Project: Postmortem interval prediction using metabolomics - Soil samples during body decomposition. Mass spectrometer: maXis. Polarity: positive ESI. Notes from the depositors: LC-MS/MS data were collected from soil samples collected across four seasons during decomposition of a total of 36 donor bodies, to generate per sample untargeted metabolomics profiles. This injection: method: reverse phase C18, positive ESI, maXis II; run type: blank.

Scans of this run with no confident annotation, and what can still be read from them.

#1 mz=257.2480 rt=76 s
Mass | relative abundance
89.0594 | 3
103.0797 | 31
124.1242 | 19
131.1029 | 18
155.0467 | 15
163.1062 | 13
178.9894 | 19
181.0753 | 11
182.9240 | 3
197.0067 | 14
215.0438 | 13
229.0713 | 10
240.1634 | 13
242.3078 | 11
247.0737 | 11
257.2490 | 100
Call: Fragments with one fitting formula: 89.0594 C4H9O2+.

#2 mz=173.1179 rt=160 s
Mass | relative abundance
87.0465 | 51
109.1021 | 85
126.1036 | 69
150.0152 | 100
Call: Best ion formula, uncertain: C9H17O3+. A better scan would help confirm this.
Candidates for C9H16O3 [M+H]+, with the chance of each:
  Hexacyclonate, O=C(O)CC1(CO)CCCCC1, p=0.16
  other, p=0.84
Peak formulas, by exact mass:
  109.1021: C8H13+

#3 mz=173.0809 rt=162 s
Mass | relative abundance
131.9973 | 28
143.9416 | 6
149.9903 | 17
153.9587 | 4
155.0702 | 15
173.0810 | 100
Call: Best ion formula, uncertain: C8H13O4+. A better scan would help confirm this.

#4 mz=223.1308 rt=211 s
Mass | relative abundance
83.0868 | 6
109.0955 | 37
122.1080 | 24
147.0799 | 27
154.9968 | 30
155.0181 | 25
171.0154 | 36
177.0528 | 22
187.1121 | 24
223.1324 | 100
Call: Losses from the precursor: 2 H2O to 187.1121. Fragments with one fitting formula: 83.0868 C6H11+.

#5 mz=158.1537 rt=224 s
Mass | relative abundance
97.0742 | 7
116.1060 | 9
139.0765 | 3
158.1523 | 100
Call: C9H20NO+; most likely C9H19NO as [M+H]+. No structure assigned.

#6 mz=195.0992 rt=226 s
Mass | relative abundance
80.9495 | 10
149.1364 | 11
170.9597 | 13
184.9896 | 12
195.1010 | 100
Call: Best ion formula, uncertain: C9H16NaO3+. Another ion of the same compound would help confirm this.

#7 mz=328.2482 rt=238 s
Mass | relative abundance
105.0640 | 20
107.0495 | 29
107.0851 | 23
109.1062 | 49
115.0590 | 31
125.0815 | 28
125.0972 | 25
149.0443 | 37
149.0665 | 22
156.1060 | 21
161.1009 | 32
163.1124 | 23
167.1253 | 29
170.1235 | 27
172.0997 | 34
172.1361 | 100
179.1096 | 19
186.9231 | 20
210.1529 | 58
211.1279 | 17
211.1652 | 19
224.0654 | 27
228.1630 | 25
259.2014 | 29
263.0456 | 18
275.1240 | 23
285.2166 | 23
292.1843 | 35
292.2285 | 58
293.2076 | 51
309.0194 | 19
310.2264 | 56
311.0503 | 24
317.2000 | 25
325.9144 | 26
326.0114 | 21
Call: Losses from the precursor: 2 H2O to 292.2285. Fragments with one fitting formula: 105.0640 C3H9N2O2+.

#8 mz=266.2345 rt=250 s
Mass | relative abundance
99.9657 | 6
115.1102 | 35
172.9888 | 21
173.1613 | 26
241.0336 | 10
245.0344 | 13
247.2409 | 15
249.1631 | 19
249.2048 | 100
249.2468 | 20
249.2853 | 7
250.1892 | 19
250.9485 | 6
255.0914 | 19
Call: Unassigned.

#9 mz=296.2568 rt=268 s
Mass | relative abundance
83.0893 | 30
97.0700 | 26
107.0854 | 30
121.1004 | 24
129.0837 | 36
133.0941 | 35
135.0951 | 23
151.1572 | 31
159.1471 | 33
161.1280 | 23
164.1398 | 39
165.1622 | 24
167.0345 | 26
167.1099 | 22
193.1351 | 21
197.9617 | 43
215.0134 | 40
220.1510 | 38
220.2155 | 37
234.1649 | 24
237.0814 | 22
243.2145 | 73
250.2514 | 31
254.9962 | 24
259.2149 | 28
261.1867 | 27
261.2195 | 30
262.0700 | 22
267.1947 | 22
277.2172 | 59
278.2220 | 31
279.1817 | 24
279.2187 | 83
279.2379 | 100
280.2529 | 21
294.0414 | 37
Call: Losses from the precursor: H2O + NH3 to 261.2195, CH2O2 to 250.2514.

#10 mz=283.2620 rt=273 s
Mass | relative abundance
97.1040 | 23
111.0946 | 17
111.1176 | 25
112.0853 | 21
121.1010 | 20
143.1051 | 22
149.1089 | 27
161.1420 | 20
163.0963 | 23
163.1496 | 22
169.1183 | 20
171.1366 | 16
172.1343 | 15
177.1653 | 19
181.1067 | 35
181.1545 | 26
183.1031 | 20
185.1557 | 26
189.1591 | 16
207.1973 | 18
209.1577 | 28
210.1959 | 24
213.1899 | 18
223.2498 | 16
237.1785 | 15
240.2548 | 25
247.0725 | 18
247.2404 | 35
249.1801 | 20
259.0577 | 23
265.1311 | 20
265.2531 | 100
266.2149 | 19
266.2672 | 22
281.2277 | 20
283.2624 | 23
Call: The ion is C18H35O2+. Some main peaks are unassigned, so the spectrum may be mixed.

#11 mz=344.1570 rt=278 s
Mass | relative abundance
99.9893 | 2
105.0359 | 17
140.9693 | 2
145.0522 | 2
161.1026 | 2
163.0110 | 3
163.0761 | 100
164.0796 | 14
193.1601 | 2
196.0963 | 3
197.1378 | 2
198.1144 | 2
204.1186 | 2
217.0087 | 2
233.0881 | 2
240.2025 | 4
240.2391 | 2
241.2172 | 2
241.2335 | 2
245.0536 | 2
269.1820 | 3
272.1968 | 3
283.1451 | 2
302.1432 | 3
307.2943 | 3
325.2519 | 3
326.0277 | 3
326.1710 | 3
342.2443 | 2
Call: Best ion formula, uncertain: C20H23O5+. The selected precursor is its M+1 isotope peak.

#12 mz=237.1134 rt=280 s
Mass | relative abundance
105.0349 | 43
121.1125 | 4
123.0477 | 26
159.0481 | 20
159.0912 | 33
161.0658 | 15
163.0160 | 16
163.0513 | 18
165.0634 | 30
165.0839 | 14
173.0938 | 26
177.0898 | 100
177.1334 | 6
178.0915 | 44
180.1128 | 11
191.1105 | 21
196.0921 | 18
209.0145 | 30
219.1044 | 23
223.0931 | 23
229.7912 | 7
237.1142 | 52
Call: Losses from the precursor: H2O to 219.1044, CH2O2 to 191.1105.

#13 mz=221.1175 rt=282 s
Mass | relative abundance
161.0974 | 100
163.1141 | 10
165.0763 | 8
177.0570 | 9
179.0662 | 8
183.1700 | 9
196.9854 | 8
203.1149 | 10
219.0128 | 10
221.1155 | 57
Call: Losses from the precursor: C2H4O2 to 161.0974. Formula candidates: C13H17O3+ (30% of fragment height).

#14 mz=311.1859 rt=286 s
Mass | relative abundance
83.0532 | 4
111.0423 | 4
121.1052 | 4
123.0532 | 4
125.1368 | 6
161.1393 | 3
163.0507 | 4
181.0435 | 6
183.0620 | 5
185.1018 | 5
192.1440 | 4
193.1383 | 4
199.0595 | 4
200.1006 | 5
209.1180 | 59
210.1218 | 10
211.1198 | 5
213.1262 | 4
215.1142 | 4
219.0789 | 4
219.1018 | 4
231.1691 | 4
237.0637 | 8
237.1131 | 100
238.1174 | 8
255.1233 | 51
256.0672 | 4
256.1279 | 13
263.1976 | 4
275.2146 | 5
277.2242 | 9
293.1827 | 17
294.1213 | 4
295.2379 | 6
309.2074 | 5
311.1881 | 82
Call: Best ion formula, uncertain: C17H27O5+. A better scan would help confirm this.
Peak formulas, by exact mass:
  199.0595: C9H11O5+
  209.1180: C12H17O3+
  213.1262: C15H17O+
  237.1131: C13H17O4+
  255.1233: C13H19O5+
  311.1881: C17H27O5+ precursor

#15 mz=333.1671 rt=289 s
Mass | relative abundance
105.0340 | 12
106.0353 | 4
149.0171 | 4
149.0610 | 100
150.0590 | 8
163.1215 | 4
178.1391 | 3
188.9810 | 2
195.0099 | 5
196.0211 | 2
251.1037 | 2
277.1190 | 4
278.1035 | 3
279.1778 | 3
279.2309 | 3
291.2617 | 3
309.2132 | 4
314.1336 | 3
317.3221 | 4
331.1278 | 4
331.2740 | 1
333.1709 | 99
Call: C17H26NaO5+; most likely C17H26O5 as [M+Na]+. No structure assigned. Another ion of the same compound would help confirm this.
Peak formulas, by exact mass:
  105.0340: C7H5O+
  149.0610: C9H9O2+
  333.1709: C17H26NaO5+ precursor

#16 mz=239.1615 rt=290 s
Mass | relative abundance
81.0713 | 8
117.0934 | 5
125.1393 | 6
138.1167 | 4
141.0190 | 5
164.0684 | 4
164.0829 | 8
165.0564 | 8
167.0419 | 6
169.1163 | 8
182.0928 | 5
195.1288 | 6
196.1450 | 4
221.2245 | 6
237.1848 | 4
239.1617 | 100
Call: Best ion formula, uncertain: C14H23O3+. A better scan would help confirm this.
